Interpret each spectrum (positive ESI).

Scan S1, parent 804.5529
79.054 : 26, 81.070 : 141 C6H9+, 83.086 : 22, 86.096 : 442 C5H12N+, 93.070 : 56 C7H9+, 95.085 : 117 C7H11+, 105.070 : 21, 109.101 : 60 C8H13+, 119.086 : 25, 121.101 : 28, 123.117 : 31, 146.982 : 1000 C2H5NaO4P+, 465.236 : 47 C23H39NaO6P+, 599.505 : 120 C39H67O4+, 621.485 : 703, 745.478 : 381 C41H71NaO8P+ (loss of C3H9N), 804.552 : 327 precursor
Identity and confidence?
A weak lead: PC 36:4, C44H80NO8P, [M+Na]+. Elutes at 5.2 min.

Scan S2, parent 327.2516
81.070 : 230 C6H9+, 83.085 : 72 C6H11+, 93.070 : 108 C7H9+, 95.016 : 74, 95.086 : 396 C7H11+, 97.101 : 113 C7H13+, 99.080 : 107 C6H11O+, 107.085 : 104 C8H11+, 109.101 : 305 C8H13+, 121.101 : 201 C9H13+, 135.117 : 75 C10H15+, 263.238 : 86 C18H31O+ (loss of CH2O2 + H2O), 277.216 : 349 C18H29O2+ (loss of CH6O2), 281.247 : 235 C18H33O2+ (loss of CH2O2), 291.231 : 84 C19H31O2+ (loss of 2 H2O), 295.223 : 358, 309.241 : 1000 C19H33O3+ (loss of H2O), 310.310 : 380
Best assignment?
Ion C19H35O4+, likely [M+H]+ of C19H34O4; structure open. Elutes at 5.4 min.

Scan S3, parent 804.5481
79.054 : 41 C6H7+, 81.070 : 138 C6H9+, 83.085 : 23, 86.096 : 482 C5H12N+, 93.070 : 46 C7H9+, 95.086 : 112 C7H11+, 107.085 : 33, 109.101 : 43 C8H13+, 121.101 : 36, 123.116 : 32, 133.101 : 22, 135.117 : 21, 146.982 : 1000 C2H5NaO4P+, 465.237 : 36, 599.504 : 123, 621.486 : 623, 745.478 : 328 C41H71NaO8P+ (loss of C3H9N), 804.550 : 281 precursor
Which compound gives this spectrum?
A weak lead: PC 36:4, C44H80NO8P, [M+Na]+. Elutes at 5.4 min.

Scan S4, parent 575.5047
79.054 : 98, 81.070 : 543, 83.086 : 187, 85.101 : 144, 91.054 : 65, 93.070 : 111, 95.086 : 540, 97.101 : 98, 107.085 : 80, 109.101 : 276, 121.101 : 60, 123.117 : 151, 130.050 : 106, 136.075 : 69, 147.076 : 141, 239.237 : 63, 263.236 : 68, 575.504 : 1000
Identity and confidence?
Small ions: 147.076 C5H11N2O3+, 130.050 C5H8NO3+, 123.117 C9H15+, 121.101 C9H13+, 109.101 C8H13+, 107.085 C8H11+, 97.101 C7H13+, 95.086 C7H11+, 93.070 C7H9+, 91.054 C7H7+, 85.101 C6H13+, 83.086 C6H11+, 81.070 C6H9+, 79.054 C6H7+. Ranked ion formulas (unconfirmed): C37H67O4+, score 0.26. Elutes at 5.3 min.

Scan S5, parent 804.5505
79.054 : 32, 81.070 : 153 C6H9+, 86.097 : 500 C5H12N+, 93.070 : 45 C7H9+, 95.086 : 116 C7H11+, 107.086 : 30, 109.101 : 54 C8H13+, 121.101 : 38, 133.101 : 31, 146.982 : 1000 C2H5NaO4P+, 263.237 : 24, 465.236 : 28, 599.503 : 130, 621.486 : 739, 745.478 : 368 C41H71NaO8P+ (loss of C3H9N), 804.551 : 324 precursor
What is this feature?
A weak lead: PC 36:4, C44H80NO8P, [M+Na]+. Elutes at 5.2 min.

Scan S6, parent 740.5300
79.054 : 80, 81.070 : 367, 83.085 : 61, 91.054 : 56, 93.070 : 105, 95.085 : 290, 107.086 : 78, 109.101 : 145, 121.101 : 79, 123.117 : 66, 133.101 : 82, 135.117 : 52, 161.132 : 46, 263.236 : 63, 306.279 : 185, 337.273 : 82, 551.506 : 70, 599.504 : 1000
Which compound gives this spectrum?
Ranked ion formulas (unconfirmed): C41H74NO10+, score 0.62. If C41H74NO10+: assigned ions: 599.504 C39H67O4+, 337.273 C21H37O3+, 306.279 C20H36NO+, 263.236 C18H31O+, 161.132 C12H17+, 135.117 C10H15+, 133.101 C10H13+, 123.117 C9H15+, 121.101 C9H13+, 109.101 C8H13+, 107.086 C8H11+, 95.085 C7H11+, 93.070 C7H9+, 91.054 C7H7+, 83.085 C6H11+, 81.070 C6H9+, 79.054 C6H7+. Elutes at 5.1 min.

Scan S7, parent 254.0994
87.044 : 531 C4H7O2+, 101.060 : 77 C5H9O2+, 110.060 : 38, 133.032 : 49, 172.097 : 1000 C8H14NO3+ (loss of C2H3NaO2), 186.113 : 87 C9H16NO3+ (loss of CHNaO2), 194.078 : 48 C8H13NNaO3+ (loss of C2H4O2), 208.116 : 30, 226.144 : 84, 231.266 : 22, 254.098 : 139 precursor
Which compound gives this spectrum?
Tentatively 2-[acetyl(2-acetyloxyethyl)amino]ethyl acetate, CC(=O)OCCN(CCOC(C)=O)C(C)=O (C10H17NO5, [M+Na]+). Likely class: Carboxylic acids and derivatives. Elutes at 4.4 min.
Chance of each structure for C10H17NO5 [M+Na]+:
  2-[acetyl(2-acetyloxyethyl)amino]ethyl acetate, CC(=O)OCCN(CCOC(C)=O)C(C)=O (64%)
  none of these (36%)

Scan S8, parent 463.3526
86.097 : 1000 C5H12N+, 107.085 : 21, 144.089 : 25, 181.123 : 21, 184.097 : 28, 201.123 : 225 C9H17N2O3+, 214.255 : 23, 346.312 : 119 C23H40NO+, 351.158 : 21, 374.305 : 35, 463.352 : 120 precursor
What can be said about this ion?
Ion C25H48N2NaO4+, likely [M+Na]+ of C25H48N2O4; structure open. This scan alone may not settle the call. Elutes at 5.5 min.
Chance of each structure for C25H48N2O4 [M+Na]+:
  CCCCCCCCCCCCCCCC(=O)NC(C(=O)NC(C)C(=O)O)C(C)CC (in silico) (5%)
  CCCCCCCCCCCCCCCC(=O)NC(CC(C)C)C(=O)NC(C)C(=O)O (in silico) (5%)
  none of these (90%)

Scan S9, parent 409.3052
78.882 : 43, 81.070 : 56 C6H9+, 83.060 : 176 C4H7N2+, 84.045 : 297 C4H6NO+, 86.096 : 69 C5H12N+, 93.070 : 48 C7H9+, 95.085 : 67 C7H11+, 101.071 : 101 C4H9N2O+, 123.117 : 44 C9H15+, 129.066 : 384 C5H9N2O2+, 130.050 : 1000 C5H8NO3+, 147.076 : 359 C5H11N2O3+, 211.150 : 50, 233.950 : 40, 263.237 : 57 C18H31O+
Best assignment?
A weak lead: FA 18:2 amide of glutamine, C23H40N2O4, [M+H]+. Elutes at 5.3 min.

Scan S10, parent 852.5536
79.054 : 34, 81.070 : 184 C6H9+, 83.086 : 55 C6H11+, 85.101 : 54 C6H13+, 93.070 : 36, 95.085 : 203 C7H11+, 97.101 : 48 C7H13+, 107.086 : 30, 109.101 : 89 C8H13+, 121.101 : 26, 123.117 : 68 C9H15+, 133.101 : 27, 137.133 : 25, 239.237 : 33, 263.237 : 27, 575.504 : 1000 C37H67O4+
Annotation?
A weak lead: PI 34:2, C43H79O13P, [M+NH4]+. This scan alone may not settle the call. Elutes at 5.2 min.

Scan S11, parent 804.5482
79.054 : 44 C6H7+, 81.070 : 149 C6H9+, 83.085 : 29, 86.097 : 449 C5H12N+, 91.054 : 29, 93.070 : 34, 95.085 : 118 C7H11+, 107.086 : 31, 109.101 : 53 C8H13+, 121.101 : 35, 133.101 : 22, 135.116 : 22, 146.982 : 1000 C2H5NaO4P+, 465.237 : 39, 599.503 : 111, 621.485 : 649, 745.478 : 337 C41H71NaO8P+ (loss of C3H9N), 804.550 : 276 precursor
Identity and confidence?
A weak lead: PC 36:4, C44H80NO8P, [M+Na]+. Elutes at 5.6 min.

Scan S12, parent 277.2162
79.054 : 85 C6H7+, 81.070 : 151 C6H9+, 87.044 : 607 C4H7O2+, 93.070 : 183 C7H9+, 95.085 : 65 C7H11+, 99.080 : 64 C6H11O+, 107.086 : 148 C8H11+, 109.101 : 42 C8H13+, 121.101 : 136 C9H13+, 133.101 : 44 C10H13+, 149.133 : 67 C11H17+, 151.112 : 51 C10H15O+, 158.081 : 61, 161.133 : 41 C12H17+, 163.112 : 65 C11H15O+, 172.097 : 1000, 259.204 : 50 C18H27O+ (loss of H2O), 277.216 : 524 precursor
What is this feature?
Ion formula C18H29O2+; adduct and structure open. This scan alone may not settle the call. Elutes at 4.4 min.

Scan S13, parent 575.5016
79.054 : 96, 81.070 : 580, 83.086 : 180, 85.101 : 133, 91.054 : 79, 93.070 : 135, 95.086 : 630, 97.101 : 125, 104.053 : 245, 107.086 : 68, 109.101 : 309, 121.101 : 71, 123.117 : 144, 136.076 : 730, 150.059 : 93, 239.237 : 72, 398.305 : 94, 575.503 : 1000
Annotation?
Small ions: 123.117 C9H15+, 121.101 C9H13+, 109.101 C8H13+, 107.086 C8H11+, 97.101 C7H13+, 95.086 C7H11+, 93.070 C7H9+, 91.054 C7H7+, 85.101 C6H13+, 83.086 C6H11+, 81.070 C6H9+, 79.054 C6H7+. Elutes at 5.4 min.

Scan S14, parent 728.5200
79.055 : 81 C6H7+, 81.070 : 345 C6H9+, 83.086 : 45 C6H11+, 91.054 : 46 C7H7+, 93.070 : 100 C7H9+, 95.085 : 243 C7H11+, 107.086 : 78 C8H11+, 109.101 : 130 C8H13+, 119.086 : 40 C9H11+, 121.101 : 58 C9H13+, 123.117 : 50 C9H15+, 133.101 : 44 C10H13+, 135.117 : 46 C10H15+, 147.117 : 38, 169.026 : 89 C4H10O5P+, 263.237 : 62 C18H31O+, 447.347 : 37, 599.503 : 1000 C39H67O4+
Best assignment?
Ion formula probably C40H75NO8P+. Elutes at 5.3 min.

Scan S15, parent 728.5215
79.054 : 76 C6H7+, 81.070 : 303 C6H9+, 83.086 : 52 C6H11+, 91.054 : 37, 93.070 : 85 C7H9+, 95.085 : 241 C7H11+, 105.070 : 38, 107.086 : 77 C8H11+, 109.101 : 120 C8H13+, 119.086 : 34, 121.101 : 68 C9H13+, 123.117 : 64 C9H15+, 133.101 : 56 C10H13+, 147.117 : 43 C11H15+, 161.132 : 34, 169.026 : 64 C4H10O5P+, 263.237 : 55 C18H31O+, 599.504 : 1000 C39H67O4+
What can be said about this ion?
Ion formula probably C40H75NO8P+. Likely class: Glycerophospholipids. Elutes at 5.4 min.

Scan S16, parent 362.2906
81.070 : 583 C6H9+, 93.070 : 187 C7H9+, 95.085 : 231 C7H11+, 97.101 : 332 C7H13+, 99.080 : 196 C6H11O+, 109.101 : 364 C8H13+, 123.117 : 237 C9H15+, 125.096 : 380 C8H13O+, 135.117 : 257 C10H15+, 149.133 : 217 C11H17+, 155.106 : 352 C9H15O2+, 155.143 : 1000 C10H19O+, 173.117 : 988 C9H17O3+, 177.127 : 186 C12H17O+, 189.112 : 428 C9H17O4+, 195.138 : 260 C12H19O2+, 227.164 : 646, 277.216 : 621 C18H29O2+ (loss of CH11NO3)
What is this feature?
A weak lead: FA 19:1;O3, C19H36O5, [M+NH4]+. Elutes at 4.4 min.

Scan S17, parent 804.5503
79.054 : 22, 81.070 : 136 C6H9+, 83.085 : 27, 86.097 : 415 C5H12N+, 91.054 : 24, 93.070 : 40 C7H9+, 95.086 : 96 C7H11+, 107.086 : 33, 109.101 : 39, 121.101 : 29, 123.116 : 33, 133.101 : 24, 146.982 : 1000 C2H5NaO4P+, 465.237 : 48 C23H39NaO6P+, 599.503 : 111, 621.485 : 711, 745.478 : 356 C41H71NaO8P+ (loss of C3H9N), 804.550 : 292 precursor
What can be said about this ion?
A weak lead: PC 36:4, C44H80NO8P, [M+Na]+. Elutes at 5.4 min.

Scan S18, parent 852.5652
81.070 : 191 C6H9+, 83.086 : 66 C6H11+, 85.101 : 20, 93.070 : 23, 95.085 : 180 C7H11+, 97.101 : 34, 104.107 : 48, 109.101 : 102 C8H13+, 121.101 : 21, 123.117 : 66 C9H15+, 133.101 : 20, 263.236 : 23, 313.273 : 22, 518.319 : 21, 575.504 : 1000 C37H67O4+
Identity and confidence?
A weak lead: PI 34:2, C43H79O13P, [M+NH4]+. Elutes at 5.1 min.

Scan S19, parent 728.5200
79.054 : 65 C6H7+, 81.070 : 300 C6H9+, 83.086 : 46 C6H11+, 93.070 : 89 C7H9+, 95.086 : 232 C7H11+, 107.085 : 54 C8H11+, 109.101 : 106 C8H13+, 119.085 : 36, 121.101 : 46 C9H13+, 123.117 : 73 C9H15+, 133.101 : 58 C10H13+, 135.117 : 50 C10H15+, 147.117 : 33, 161.132 : 33, 169.026 : 69 C4H10O5P+, 263.237 : 54 C18H31O+, 337.272 : 34, 599.504 : 1000 C39H67O4+
What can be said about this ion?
Ion formula probably C40H75NO8P+. Elutes at 5.5 min.

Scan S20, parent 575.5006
79.054 : 95 C6H7+, 81.070 : 551 C6H9+, 83.086 : 166 C6H11+, 85.101 : 198 C6H13+, 91.054 : 71 C7H7+, 93.070 : 134 C7H9+, 95.086 : 617 C7H11+, 97.101 : 108 C7H13+, 107.085 : 102 C8H11+, 109.101 : 278 C8H13+, 121.101 : 77 C9H13+, 123.117 : 162 C9H15+, 133.101 : 53 C10H13+, 147.076 : 58, 239.236 : 94 C16H31O+, 263.237 : 62 C18H31O+, 447.347 : 59 C28H47O4+, 575.504 : 1000 precursor
What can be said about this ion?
Ion formula probably C37H67O4+. This spectrum alone may not be enough to confirm it. Elutes at 5.3 min.

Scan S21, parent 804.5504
79.054 : 40 C6H7+, 81.070 : 128 C6H9+, 86.096 : 452 C5H12N+, 91.054 : 26, 93.070 : 45 C7H9+, 95.085 : 109 C7H11+, 109.101 : 48 C8H13+, 123.117 : 25, 133.101 : 29, 146.982 : 1000 C2H5NaO4P+, 465.237 : 41 C23H39NaO6P+, 599.503 : 109, 621.486 : 657, 745.477 : 348 C41H71NaO8P+ (loss of C3H9N), 804.551 : 275 precursor
Identity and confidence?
A weak lead: PC 36:4, C44H80NO8P, [M+Na]+. Elutes at 5.3 min.

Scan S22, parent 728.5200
79.054 : 51 C6H7+, 81.070 : 310 C6H9+, 83.086 : 52 C6H11+, 91.054 : 41 C7H7+, 93.070 : 92 C7H9+, 95.086 : 276 C7H11+, 97.101 : 38, 107.085 : 61 C8H11+, 109.101 : 127 C8H13+, 119.085 : 34, 121.101 : 63 C9H13+, 123.117 : 68 C9H15+, 133.101 : 48 C10H13+, 161.133 : 34, 169.026 : 57 C4H10O5P+, 263.236 : 49 C18H31O+, 337.272 : 33, 599.504 : 1000 C39H67O4+
Annotation?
[M+NH4]+ of C40H71O8P; probably CCCCCC=CCC=CCCCCCCCC(=O)OCC(COP(=O)(O)OC)OC(=O)CCCCCCCC=CCC=CCCCCC or a near isomer. Elutes at 5.5 min.
Chance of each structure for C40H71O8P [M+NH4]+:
  CCCCCC=CCC=CCCCCCCCC(=O)OCC(COP(=O)(O)OC)OC(=O)CCCCCCCC=CCC=CCCCCC (74%)
  CCC=CCC=CCC=CCCCCCCCCCC(=O)OC(COC(=O)CCCCCCCC=CCCCCCC)COP(=O)(O)OC (3%)
  none of these (23%)

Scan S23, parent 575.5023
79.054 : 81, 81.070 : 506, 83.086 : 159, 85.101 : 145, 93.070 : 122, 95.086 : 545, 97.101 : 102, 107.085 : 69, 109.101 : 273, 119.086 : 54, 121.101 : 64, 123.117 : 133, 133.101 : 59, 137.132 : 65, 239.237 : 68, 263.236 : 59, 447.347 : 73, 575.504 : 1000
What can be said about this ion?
Ranked ion formulas (unconfirmed): C37H67O4+, score 0.88. If C37H67O4+: main product ions: 447.347 C28H47O4+, 263.236 C18H31O+, 239.237 C16H31O+, 137.132 C10H17+, 133.101 C10H13+, 123.117 C9H15+, 121.101 C9H13+, 119.086 C9H11+, 109.101 C8H13+, 107.085 C8H11+, 97.101 C7H13+, 95.086 C7H11+, 93.070 C7H9+, 85.101 C6H13+, 83.086 C6H11+, 81.070 C6H9+, 79.054 C6H7+. Elutes at 5.3 min.

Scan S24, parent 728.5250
79.054 : 66 C6H7+, 81.070 : 292 C6H9+, 83.086 : 60 C6H11+, 93.070 : 68 C7H9+, 95.085 : 241 C7H11+, 107.086 : 66 C8H11+, 109.101 : 122 C8H13+, 119.086 : 34, 121.101 : 75 C9H13+, 123.117 : 67 C9H15+, 133.101 : 45 C10H13+, 135.117 : 39, 149.132 : 33, 169.026 : 78 C4H10O5P+, 184.074 : 41 C5H15NO4P+, 263.236 : 68 C18H31O+, 337.274 : 43 C21H37O3+, 599.504 : 1000 C39H67O4+
Annotation?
Ion formula probably C40H75NO8P+. Elutes at 5.3 min.

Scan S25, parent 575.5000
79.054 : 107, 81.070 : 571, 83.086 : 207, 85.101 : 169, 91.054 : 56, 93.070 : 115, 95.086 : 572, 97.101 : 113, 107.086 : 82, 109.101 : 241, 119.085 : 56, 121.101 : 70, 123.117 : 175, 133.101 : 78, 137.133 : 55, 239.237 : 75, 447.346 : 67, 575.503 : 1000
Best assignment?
Small ions: 137.133 C10H17+, 133.101 C10H13+, 123.117 C9H15+, 121.101 C9H13+, 119.085 C9H11+, 109.101 C8H13+, 107.086 C8H11+, 97.101 C7H13+, 95.086 C7H11+, 93.070 C7H9+, 91.054 C7H7+, 85.101 C6H13+, 83.086 C6H11+, 81.070 C6H9+, 79.054 C6H7+. Ranked ion formulas (unconfirmed): C37H67O4+, score 0.44. Elutes at 5.2 min.

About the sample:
Source: Zea mays, Bacillus subtilis
Acquired on: Q-Exactive
Preparation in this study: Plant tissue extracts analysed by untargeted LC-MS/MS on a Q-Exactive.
Study design: Time-course metabolomics of sprouting corn seeds, roots and sprouts, comparing uninoculated controls with seeds treated with Bacillus subtilis (SRF) and a wild-type Bacillus strain (WT). The design samples four time points across plant tissues.
Material: seed
Time: time point T2
Study: Corn Time Laps II
Tags: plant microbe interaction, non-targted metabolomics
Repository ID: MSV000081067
